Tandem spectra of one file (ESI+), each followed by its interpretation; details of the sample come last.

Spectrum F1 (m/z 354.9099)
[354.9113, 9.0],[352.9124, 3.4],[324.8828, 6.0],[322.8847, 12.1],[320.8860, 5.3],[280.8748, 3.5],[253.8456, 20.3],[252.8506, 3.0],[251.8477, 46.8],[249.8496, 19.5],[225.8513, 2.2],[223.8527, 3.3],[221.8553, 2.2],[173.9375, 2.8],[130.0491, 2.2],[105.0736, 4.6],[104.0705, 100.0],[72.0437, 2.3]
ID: Likely inorganic or metal-containing ion. It comes off at 411 s.

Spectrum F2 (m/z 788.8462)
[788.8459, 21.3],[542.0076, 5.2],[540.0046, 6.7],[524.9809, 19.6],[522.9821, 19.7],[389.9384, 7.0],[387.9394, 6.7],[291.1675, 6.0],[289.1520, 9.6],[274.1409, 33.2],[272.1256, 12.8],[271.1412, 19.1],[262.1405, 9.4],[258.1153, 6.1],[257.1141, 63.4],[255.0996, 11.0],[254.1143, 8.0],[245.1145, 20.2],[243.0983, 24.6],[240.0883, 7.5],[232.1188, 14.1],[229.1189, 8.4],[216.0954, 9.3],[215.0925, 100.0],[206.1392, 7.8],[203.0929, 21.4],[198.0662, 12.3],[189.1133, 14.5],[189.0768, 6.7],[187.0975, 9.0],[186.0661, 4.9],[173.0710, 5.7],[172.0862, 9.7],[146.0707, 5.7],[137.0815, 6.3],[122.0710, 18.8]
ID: By mass alone: 172.0862 C10H10N3+, 146.0707 C8H8N3+, 122.0710 C6H8N3+. It comes off at 412 s.

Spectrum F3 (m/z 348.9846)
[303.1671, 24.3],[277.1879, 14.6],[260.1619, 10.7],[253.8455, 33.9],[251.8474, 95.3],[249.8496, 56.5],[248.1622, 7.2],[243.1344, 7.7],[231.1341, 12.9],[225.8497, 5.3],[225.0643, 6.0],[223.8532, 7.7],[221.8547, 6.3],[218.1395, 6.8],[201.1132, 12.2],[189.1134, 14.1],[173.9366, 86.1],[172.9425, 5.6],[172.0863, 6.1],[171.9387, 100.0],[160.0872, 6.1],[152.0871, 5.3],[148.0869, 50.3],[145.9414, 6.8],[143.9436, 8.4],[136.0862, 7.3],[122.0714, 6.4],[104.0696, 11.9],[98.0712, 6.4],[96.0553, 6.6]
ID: By mass alone: 148.0869 C8H10N3+, 136.0862 C7H10N3+, 98.0712 C4H8N3+, 96.0553 C4H6N3+. It comes off at 413 s.

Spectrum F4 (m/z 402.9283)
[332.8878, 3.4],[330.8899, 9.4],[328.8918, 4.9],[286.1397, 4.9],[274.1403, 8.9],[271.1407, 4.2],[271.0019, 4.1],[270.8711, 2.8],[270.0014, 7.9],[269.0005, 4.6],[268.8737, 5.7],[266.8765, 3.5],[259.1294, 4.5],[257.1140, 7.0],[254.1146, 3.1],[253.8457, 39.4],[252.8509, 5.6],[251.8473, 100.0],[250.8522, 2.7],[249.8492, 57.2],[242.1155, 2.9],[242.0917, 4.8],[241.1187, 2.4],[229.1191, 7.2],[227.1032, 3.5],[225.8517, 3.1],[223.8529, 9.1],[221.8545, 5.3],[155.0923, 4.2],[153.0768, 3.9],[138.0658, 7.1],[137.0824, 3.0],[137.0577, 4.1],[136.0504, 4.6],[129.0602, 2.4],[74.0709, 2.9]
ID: Tentative composition C13H13Br2N2O3+. Some main peaks are unassigned, so the spectrum may be mixed. It comes off at 415 s.

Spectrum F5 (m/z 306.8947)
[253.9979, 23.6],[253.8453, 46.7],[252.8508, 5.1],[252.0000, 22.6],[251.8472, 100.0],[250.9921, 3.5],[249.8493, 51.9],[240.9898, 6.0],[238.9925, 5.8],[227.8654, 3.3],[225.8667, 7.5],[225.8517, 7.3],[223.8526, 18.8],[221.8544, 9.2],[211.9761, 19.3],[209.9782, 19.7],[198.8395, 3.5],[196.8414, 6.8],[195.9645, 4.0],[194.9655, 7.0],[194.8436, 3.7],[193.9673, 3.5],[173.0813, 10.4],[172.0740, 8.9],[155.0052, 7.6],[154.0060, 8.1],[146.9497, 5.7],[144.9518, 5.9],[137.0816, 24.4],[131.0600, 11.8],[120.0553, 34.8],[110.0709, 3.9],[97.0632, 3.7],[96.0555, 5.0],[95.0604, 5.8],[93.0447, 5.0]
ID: By mass alone: 95.0604 C5H7N2+. It comes off at 419 s.

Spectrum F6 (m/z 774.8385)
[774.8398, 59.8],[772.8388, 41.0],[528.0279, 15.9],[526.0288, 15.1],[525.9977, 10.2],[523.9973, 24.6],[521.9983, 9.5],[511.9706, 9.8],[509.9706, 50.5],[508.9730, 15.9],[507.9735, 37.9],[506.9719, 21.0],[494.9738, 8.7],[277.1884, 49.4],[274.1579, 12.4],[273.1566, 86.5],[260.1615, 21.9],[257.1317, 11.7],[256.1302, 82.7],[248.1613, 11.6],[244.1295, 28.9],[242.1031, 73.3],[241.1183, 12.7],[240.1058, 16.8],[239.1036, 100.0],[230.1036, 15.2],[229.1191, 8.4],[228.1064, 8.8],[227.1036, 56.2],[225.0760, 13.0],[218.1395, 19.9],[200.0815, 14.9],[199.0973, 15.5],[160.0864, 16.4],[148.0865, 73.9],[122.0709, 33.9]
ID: By mass alone: 160.0864 C9H10N3+, 148.0865 C8H10N3+, 122.0709 C6H8N3+. It comes off at 420 s.

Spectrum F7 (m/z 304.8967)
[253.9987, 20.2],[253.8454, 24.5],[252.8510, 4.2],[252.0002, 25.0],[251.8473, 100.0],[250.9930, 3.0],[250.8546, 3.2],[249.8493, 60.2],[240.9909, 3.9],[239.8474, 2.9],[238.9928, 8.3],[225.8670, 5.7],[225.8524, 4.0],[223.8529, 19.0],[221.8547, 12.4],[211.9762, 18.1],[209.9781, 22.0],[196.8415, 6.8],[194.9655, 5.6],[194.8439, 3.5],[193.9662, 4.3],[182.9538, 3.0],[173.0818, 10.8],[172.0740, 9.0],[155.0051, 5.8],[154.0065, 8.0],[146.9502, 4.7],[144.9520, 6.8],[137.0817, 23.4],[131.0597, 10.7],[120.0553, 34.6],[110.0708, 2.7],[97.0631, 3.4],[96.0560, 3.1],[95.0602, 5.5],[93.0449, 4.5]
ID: By mass alone: 95.0602 C5H7N2+. It comes off at 422 s.

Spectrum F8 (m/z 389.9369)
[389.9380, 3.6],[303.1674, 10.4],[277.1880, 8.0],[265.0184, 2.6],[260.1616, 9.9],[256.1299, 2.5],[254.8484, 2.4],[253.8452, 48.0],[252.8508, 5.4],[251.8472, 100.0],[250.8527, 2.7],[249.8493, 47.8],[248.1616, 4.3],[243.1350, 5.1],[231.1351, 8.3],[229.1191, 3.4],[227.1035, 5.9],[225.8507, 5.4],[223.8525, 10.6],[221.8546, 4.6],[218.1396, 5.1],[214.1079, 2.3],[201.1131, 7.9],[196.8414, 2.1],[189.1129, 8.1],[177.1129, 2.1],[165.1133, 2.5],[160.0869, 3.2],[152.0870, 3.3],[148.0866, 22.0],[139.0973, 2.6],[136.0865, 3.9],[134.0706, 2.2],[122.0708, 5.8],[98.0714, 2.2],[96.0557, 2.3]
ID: Tentative composition C11H12Br2N5O+. What was isolated is the M+2 isotope of that ion. It comes off at 423 s.

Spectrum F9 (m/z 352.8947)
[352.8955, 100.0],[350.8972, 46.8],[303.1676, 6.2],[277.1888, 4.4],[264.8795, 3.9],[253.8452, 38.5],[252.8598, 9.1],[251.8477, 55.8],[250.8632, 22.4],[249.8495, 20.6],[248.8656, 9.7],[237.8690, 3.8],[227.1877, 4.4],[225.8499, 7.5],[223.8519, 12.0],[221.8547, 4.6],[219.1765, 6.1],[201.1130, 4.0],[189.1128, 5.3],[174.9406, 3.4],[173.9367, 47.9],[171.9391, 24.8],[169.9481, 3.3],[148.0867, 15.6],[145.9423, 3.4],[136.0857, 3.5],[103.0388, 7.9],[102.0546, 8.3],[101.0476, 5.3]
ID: Likely inorganic or metal-containing ion. It comes off at 430 s.

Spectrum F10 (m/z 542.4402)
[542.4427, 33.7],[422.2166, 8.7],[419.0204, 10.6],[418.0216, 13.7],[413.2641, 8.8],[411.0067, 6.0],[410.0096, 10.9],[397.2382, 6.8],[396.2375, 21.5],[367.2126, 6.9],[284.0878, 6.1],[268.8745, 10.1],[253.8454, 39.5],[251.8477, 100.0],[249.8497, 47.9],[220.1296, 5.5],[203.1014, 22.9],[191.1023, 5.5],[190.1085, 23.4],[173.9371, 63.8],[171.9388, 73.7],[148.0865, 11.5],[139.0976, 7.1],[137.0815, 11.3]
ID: By mass alone: 148.0865 C8H10N3+, 139.0976 C6H11N4+. It comes off at 432 s.

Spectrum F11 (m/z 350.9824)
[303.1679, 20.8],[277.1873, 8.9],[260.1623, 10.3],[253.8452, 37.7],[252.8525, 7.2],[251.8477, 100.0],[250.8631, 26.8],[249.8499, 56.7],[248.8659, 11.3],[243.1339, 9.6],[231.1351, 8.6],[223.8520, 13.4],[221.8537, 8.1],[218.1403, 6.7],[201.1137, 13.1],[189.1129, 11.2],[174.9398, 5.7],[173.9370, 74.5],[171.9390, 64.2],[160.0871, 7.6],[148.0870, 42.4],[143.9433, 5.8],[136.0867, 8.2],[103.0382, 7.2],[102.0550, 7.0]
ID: By mass alone: 148.0870 C8H10N3+, 136.0867 C7H10N3+, 103.0382 C4H7O3+, 102.0550 C4H8NO2+. It comes off at 433 s.

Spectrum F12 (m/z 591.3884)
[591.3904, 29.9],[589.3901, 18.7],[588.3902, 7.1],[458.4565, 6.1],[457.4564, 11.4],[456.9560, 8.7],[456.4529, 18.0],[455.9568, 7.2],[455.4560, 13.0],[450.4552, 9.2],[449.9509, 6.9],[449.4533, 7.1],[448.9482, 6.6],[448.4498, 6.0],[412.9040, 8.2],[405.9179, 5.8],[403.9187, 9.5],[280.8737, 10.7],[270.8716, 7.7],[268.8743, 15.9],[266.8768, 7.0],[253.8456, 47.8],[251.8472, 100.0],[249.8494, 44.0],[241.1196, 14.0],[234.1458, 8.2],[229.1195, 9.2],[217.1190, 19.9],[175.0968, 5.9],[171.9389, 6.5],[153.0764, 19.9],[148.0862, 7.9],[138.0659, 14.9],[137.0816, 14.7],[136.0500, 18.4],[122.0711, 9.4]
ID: By mass alone: 148.0862 C8H10N3+, 138.0659 C6H8N3O+, 122.0711 C6H8N3+. It comes off at 437 s.

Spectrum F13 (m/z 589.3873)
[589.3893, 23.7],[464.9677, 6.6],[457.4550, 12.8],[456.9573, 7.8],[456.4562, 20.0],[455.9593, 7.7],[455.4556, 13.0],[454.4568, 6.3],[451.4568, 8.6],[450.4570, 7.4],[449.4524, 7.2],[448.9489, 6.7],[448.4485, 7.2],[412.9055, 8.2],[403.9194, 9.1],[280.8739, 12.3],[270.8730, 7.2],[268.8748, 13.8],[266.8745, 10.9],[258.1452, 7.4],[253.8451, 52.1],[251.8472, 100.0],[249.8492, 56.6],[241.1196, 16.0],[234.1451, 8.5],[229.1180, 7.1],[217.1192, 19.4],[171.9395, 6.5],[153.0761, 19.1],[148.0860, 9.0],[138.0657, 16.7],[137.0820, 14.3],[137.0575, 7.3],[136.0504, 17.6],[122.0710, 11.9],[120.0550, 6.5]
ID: By mass alone: 138.0657 C6H8N3O+, 122.0710 C6H8N3+, 120.0550 C6H6N3+. It comes off at 437 s.

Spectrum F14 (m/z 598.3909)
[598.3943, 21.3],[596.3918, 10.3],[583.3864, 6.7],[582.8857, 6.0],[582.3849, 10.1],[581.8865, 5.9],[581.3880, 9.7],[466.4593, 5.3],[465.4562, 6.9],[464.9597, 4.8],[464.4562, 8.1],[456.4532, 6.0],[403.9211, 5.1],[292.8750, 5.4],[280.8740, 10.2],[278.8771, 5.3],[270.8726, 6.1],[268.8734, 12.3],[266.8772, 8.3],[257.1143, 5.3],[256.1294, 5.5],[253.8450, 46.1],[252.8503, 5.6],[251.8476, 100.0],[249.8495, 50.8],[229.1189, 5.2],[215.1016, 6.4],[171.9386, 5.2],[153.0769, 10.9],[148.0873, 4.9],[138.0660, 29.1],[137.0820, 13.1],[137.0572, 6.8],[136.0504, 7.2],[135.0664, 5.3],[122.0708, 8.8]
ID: By mass alone: 138.0660 C6H8N3O+, 122.0708 C6H8N3+. It comes off at 438 s.

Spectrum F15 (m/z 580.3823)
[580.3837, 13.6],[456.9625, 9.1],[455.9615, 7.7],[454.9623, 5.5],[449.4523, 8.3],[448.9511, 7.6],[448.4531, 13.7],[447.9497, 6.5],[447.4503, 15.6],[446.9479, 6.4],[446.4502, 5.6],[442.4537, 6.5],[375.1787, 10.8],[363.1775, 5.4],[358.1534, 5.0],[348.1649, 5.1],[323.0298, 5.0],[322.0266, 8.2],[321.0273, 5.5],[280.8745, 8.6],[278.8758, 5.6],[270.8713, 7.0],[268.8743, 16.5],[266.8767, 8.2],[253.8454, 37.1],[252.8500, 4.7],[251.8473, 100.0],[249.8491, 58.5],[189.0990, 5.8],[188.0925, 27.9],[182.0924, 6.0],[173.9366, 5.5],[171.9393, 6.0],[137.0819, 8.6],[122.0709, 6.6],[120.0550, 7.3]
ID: By mass alone: 122.0709 C6H8N3+, 120.0550 C6H6N3+. It comes off at 442 s.

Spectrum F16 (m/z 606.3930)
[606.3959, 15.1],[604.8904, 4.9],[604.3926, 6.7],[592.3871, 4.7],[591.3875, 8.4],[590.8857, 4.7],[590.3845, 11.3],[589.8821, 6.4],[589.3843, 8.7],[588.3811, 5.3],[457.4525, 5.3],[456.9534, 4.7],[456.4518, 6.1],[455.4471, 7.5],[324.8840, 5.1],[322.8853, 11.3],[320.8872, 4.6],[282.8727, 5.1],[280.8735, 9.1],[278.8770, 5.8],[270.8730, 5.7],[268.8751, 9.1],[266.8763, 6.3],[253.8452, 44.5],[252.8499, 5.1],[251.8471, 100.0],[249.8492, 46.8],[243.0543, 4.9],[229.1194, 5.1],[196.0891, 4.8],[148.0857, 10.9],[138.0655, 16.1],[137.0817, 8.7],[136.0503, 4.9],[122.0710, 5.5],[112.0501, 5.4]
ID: By mass alone: 138.0655 C6H8N3O+, 122.0710 C6H8N3+, 112.0501 C4H6N3O+. It comes off at 442 s.

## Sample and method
Organism: Agelas (sponge)
Run details: setting: Solomon Islands; method: C18 reversed phase, positive ESI, Bruker ImpactII Qq-TOF; extract: dichloromethane-methanol (1:1); material: frozen sponge tissue
Dataset: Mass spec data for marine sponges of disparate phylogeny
